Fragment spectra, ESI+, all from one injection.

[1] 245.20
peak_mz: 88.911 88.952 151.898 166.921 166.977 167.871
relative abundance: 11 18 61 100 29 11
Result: Likely inorganic or metal-containing ion. A better scan would help confirm this. Estimated probability 0.78. RT = 85 s

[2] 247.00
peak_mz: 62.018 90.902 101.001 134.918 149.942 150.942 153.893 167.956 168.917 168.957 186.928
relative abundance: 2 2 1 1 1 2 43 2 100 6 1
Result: Likely inorganic or metal-containing ion. Estimated probability 0.80. RT = 85 s

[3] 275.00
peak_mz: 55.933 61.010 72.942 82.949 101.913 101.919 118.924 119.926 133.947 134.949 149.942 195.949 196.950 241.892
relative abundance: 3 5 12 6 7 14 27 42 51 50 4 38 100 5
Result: Likely inorganic or metal-containing ion. Estimated probability 0.80. RT = 85 s

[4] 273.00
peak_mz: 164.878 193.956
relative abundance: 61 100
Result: Likely inorganic or metal-containing ion. A better scan would help confirm this. Estimated probability 0.78. RT = 85 s

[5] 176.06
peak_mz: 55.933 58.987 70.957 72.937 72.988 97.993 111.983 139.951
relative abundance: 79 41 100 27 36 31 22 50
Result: Likely inorganic or metal-containing ion. A better scan would help confirm this. Estimated probability 0.78. RT = 86 s

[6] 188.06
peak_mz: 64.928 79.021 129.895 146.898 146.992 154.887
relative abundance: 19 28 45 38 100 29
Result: Likely inorganic or metal-containing ion. A better scan would help confirm this. Estimated probability 0.78. RT = 86 s

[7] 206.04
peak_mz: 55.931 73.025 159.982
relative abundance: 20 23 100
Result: Likely inorganic or metal-containing ion. Estimated probability 0.80. RT = 86 s

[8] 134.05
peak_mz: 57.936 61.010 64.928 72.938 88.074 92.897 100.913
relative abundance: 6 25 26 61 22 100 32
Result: Likely inorganic or metal-containing ion. A better scan would help confirm this. Estimated probability 0.78. RT = 86 s

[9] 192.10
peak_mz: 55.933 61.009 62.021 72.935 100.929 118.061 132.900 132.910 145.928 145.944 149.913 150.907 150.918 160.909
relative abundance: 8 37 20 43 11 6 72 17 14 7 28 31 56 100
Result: Likely inorganic or metal-containing ion. A better scan would help confirm this. Estimated probability 0.78. RT = 86 s

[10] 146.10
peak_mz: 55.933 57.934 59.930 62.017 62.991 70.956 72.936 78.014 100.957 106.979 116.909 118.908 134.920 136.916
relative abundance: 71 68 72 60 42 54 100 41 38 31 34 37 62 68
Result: Likely inorganic or metal-containing ion. A better scan would help confirm this. Estimated probability 0.78. RT = 87 s

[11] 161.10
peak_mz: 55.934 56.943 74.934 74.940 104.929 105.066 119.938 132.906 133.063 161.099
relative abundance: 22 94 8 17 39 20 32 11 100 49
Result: Likely inorganic or metal-containing ion. A better scan would help confirm this. Estimated probability 0.78. RT = 87 s

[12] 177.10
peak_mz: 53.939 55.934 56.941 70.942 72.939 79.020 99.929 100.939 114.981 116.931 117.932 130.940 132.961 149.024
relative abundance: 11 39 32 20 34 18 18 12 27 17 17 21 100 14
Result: Likely inorganic or metal-containing ion. Estimated probability 0.80. RT = 87 s

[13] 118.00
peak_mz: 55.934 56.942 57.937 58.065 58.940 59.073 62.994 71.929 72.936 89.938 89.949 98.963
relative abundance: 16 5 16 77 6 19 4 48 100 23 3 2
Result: Likely inorganic or metal-containing ion. Estimated probability 0.80. RT = 87 s

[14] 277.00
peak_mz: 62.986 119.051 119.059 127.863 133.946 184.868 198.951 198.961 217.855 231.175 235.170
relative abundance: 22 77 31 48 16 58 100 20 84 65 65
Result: Likely inorganic or metal-containing ion. A better scan would help confirm this. Estimated probability 0.78. RT = 87 s

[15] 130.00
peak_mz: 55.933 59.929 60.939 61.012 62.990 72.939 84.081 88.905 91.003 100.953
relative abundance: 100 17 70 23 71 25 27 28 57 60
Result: Likely inorganic or metal-containing ion. A better scan would help confirm this. Estimated probability 0.78. RT = 87 s

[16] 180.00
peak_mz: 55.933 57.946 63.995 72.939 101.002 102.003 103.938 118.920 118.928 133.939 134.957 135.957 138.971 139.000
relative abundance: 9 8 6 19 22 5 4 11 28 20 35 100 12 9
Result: Likely inorganic or metal-containing ion. Estimated probability 0.80. RT = 87 s

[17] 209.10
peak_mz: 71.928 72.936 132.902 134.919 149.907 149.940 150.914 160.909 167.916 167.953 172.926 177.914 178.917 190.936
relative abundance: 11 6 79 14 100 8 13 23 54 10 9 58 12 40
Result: Likely inorganic or metal-containing ion. Estimated probability 0.80. RT = 88 s

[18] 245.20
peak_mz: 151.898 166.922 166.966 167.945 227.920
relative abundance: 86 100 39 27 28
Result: Likely inorganic or metal-containing ion. Estimated probability 0.80. RT = 88 s

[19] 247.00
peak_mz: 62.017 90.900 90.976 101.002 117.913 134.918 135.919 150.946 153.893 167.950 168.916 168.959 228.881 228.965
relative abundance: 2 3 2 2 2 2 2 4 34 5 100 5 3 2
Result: Likely inorganic or metal-containing ion. Estimated probability 0.80. RT = 88 s

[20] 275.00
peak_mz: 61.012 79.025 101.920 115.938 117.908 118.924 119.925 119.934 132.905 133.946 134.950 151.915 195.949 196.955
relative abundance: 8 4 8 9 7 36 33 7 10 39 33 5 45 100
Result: Likely inorganic or metal-containing ion. Estimated probability 0.80. RT = 88 s

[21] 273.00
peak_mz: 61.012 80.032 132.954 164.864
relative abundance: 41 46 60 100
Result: Likely inorganic or metal-containing ion. A better scan would help confirm this. Estimated probability 0.78. RT = 88 s

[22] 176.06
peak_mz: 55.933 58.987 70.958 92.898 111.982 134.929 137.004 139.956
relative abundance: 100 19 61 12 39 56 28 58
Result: Likely inorganic or metal-containing ion. A better scan would help confirm this. Estimated probability 0.78. RT = 88 s

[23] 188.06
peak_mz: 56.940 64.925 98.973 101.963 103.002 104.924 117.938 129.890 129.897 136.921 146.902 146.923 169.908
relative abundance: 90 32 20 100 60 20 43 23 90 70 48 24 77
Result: Likely inorganic or metal-containing ion. A better scan would help confirm this. Estimated probability 0.78. RT = 89 s

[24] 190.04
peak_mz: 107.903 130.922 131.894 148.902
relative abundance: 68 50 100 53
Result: Likely inorganic or metal-containing ion. A better scan would help confirm this. Estimated probability 0.78. RT = 89 s

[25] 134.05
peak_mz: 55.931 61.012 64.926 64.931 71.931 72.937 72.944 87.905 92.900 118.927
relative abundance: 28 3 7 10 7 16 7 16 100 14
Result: Likely inorganic or metal-containing ion. Estimated probability 0.80. RT = 89 s

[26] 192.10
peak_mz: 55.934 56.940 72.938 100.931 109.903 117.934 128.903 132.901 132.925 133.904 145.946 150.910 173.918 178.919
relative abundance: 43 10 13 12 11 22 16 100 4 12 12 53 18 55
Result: Likely inorganic or metal-containing ion. Estimated probability 0.80. RT = 89 s

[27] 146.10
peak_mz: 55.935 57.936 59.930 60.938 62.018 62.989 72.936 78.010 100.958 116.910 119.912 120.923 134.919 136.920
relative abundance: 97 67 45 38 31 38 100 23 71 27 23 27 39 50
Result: Likely inorganic or metal-containing ion. A better scan would help confirm this. Estimated probability 0.78. RT = 89 s

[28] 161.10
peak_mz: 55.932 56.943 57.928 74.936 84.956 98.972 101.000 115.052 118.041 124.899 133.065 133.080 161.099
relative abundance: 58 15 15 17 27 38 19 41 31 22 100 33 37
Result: Likely inorganic or metal-containing ion. A better scan would help confirm this. Estimated probability 0.78. RT = 89 s

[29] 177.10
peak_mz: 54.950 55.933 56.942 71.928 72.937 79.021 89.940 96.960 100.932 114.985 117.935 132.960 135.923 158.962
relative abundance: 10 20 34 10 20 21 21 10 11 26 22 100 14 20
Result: Likely inorganic or metal-containing ion. A better scan would help confirm this. Estimated probability 0.78. RT = 90 s

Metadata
MS platform: ABI Sciex 5600 TripleTOF
Sample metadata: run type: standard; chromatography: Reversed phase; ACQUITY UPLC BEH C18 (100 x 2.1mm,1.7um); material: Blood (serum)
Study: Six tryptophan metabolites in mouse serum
